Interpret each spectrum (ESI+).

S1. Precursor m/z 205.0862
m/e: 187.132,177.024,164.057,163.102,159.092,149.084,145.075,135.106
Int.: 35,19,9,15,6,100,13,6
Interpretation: The ion is C12H13O3+. A better scan would help confirm this. Much of the strong signal is not assigned to this ion. Observed at 1169 s.

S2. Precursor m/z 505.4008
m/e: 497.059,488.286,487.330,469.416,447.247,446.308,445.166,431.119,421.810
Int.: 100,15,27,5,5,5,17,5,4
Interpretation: Ion formula probably C30H53N2O4+. A better scan would help confirm this. Much of the strong signal is not assigned to this ion. Observed at 1172 s.

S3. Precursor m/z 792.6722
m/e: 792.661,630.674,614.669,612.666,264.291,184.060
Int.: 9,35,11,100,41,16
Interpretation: The ion is C48H90NO7+. A better scan would help confirm this. Observed at 1177 s.

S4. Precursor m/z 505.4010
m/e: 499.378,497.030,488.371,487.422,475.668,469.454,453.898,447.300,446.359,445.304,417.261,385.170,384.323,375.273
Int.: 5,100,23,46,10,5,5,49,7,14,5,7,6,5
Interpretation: Ion formula probably C30H53N2O4+. A better scan would help confirm this. Much of the strong signal is not assigned to this ion. Observed at 1242 s.

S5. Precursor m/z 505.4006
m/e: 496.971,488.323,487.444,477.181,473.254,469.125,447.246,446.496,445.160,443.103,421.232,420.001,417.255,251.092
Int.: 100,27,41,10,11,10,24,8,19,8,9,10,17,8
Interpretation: Ion formula probably C30H53N2O4+. A better scan would help confirm this. Much of the strong signal is not assigned to this ion. Observed at 1135 s.

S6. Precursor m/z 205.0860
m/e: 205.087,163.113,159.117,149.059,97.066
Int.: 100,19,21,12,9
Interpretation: The ion is C12H13O3+. A better scan would help confirm this. Observed at 1237 s.

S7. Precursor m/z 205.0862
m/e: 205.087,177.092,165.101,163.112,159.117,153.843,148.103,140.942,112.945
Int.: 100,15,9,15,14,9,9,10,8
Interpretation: Ion formula probably C12H13O3+. Observed at 1262 s.

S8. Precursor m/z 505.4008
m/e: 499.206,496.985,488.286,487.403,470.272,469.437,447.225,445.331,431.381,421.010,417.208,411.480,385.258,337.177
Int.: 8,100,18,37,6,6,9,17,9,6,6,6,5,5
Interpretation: Ion formula probably C30H53N2O4+. A better scan would help confirm this. Much of the strong signal is not assigned to this ion. Observed at 1161 s.

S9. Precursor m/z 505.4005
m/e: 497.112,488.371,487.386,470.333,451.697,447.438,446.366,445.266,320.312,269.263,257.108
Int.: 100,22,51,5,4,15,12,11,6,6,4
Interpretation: Ion formula probably C30H53N2O4+. Observed at 1207 s.

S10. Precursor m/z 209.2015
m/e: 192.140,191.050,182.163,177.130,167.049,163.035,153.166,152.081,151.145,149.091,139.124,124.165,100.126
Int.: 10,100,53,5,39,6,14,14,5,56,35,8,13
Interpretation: The ion is C13H25N2+. A better scan would help confirm this. Much of the strong signal is not assigned to this ion. Observed at 1153 s.

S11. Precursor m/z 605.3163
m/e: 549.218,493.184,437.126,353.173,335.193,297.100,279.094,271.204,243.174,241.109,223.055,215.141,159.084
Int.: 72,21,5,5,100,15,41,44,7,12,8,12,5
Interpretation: The ion is C33H51O6P2+. A better scan would help confirm this. Observed at 1206 s.

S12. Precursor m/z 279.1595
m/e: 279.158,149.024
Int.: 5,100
ion: precursor,C8H5O3+
Interpretation: Likely formula C16H22O4 ([M+H]+, ion C16H23O4+). Class: Benzene and substituted derivatives. (p = 0.78). Observed at 1170 s.
Ranked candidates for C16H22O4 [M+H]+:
  30% Dibutyl phthalate, CCCCOC(=O)c1ccccc1C(=O)OCCCC
  8% Diisobutyl phthalate, CC(C)COC(=O)c1ccccc1C(=O)OCC(C)C
  7% Octyl hydrogen phthalate, CCCCCCCCOC(=O)c1ccccc1C(=O)O
  55% none of these

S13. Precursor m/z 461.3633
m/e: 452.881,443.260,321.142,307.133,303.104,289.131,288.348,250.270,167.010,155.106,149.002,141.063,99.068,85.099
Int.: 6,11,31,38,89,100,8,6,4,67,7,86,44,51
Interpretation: The ion is C29H49O4+. A better scan would help confirm this. Much of the strong signal is not assigned to this ion. Observed at 1164 s.

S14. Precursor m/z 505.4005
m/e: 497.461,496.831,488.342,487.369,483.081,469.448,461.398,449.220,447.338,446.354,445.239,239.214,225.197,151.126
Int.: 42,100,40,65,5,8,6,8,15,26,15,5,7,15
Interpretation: Ion formula probably C30H53N2O4+. A better scan would help confirm this. Observed at 1223 s.

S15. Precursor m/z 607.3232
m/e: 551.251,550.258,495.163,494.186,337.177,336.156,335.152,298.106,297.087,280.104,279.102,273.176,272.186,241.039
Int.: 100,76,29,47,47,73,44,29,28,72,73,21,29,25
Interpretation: Ion formula probably C33H51O6P2+. What was isolated is the M+2 isotope of that ion. Observed at 1212 s.

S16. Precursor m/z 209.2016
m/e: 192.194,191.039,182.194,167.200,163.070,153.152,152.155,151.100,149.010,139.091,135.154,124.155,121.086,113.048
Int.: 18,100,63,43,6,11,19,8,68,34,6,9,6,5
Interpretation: The ion is C13H25N2+. A better scan would help confirm this. Much of the strong signal is not assigned to this ion. Observed at 1178 s.

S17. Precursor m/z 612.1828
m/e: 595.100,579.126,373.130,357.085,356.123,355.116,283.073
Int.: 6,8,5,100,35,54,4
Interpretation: Likely siloxane background ion. A better scan would help confirm this. (p = 0.93). Observed at 1219 s.

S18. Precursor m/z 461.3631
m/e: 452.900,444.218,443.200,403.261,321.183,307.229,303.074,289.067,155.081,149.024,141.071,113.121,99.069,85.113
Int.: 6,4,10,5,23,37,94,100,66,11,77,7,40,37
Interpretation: Ion formula probably C29H49O4+. A better scan would help confirm this. Much of the strong signal is not assigned to this ion. Observed at 1185 s.

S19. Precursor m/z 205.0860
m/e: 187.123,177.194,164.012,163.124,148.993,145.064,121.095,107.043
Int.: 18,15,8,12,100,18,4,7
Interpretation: Ion formula probably C12H13O3+. A better scan would help confirm this. Much of the strong signal is not assigned to this ion. Observed at 1238 s.

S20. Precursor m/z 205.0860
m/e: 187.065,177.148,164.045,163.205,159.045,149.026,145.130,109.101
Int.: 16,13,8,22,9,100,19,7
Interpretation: Ion formula probably C12H13O3+. A better scan would help confirm this. Much of the strong signal is not assigned to this ion. Observed at 1196 s.

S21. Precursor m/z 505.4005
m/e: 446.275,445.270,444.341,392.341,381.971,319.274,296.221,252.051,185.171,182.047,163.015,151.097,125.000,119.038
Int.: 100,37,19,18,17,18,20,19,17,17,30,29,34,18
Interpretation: Ion formula probably C30H53N2O4+. A better scan would help confirm this. Observed at 1222 s.

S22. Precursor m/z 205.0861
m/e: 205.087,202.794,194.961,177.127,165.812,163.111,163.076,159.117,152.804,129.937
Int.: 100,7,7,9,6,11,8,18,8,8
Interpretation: Ion formula probably C12H13O3+. A better scan would help confirm this. Observed at 1143 s.

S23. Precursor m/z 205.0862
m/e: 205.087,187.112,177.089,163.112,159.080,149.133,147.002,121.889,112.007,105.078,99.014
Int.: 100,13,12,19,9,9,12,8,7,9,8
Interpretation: Ion formula probably C12H13O3+. A better scan would help confirm this. Observed at 1180 s.

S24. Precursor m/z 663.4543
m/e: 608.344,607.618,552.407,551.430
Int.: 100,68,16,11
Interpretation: Ion formula probably C42H64O4P+. A better scan would help confirm this. Much of the strong signal is not assigned to this ion. Observed at 1256 s.

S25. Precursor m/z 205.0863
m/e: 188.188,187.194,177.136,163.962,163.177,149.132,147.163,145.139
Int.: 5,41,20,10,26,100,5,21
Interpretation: The ion is C12H13O3+. A better scan would help confirm this. Much of the strong signal is not assigned to this ion. Observed at 1158 s.

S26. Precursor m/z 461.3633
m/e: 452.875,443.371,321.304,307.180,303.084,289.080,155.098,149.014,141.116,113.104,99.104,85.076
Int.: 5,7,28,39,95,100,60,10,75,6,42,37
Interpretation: The ion is C29H49O4+. A better scan would help confirm this. Much of the strong signal is not assigned to this ion. Observed at 1139 s.

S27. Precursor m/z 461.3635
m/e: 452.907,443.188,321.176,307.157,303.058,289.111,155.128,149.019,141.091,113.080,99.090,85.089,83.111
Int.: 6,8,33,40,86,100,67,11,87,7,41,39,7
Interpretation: The ion is C29H49O4+. A better scan would help confirm this. Much of the strong signal is not assigned to this ion. Observed at 1175 s.

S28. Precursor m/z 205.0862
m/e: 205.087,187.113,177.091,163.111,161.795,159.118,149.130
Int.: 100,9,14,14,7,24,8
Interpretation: Ion formula probably C12H13O3+. A better scan would help confirm this. Observed at 1169 s.

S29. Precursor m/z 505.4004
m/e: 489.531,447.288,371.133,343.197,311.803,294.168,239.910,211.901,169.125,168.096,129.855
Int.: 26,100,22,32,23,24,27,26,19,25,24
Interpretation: Ion formula probably C30H53N2O4+. A better scan would help confirm this. Much of the strong signal is not assigned to this ion. Observed at 1231 s.

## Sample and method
MS platform: LTQ Velos ETD
Preparation in this study: Modified Folch (MPLEx) extraction of 200 µL CSF; lipids reconstituted in methanol, CSH C18 UPLC, Velos-ETD Orbitrap, positive mode, HCD and CID fragmentation.
Run type: pooled QC
Method: lipidomics LC-MS/MS positive mode
Dataset: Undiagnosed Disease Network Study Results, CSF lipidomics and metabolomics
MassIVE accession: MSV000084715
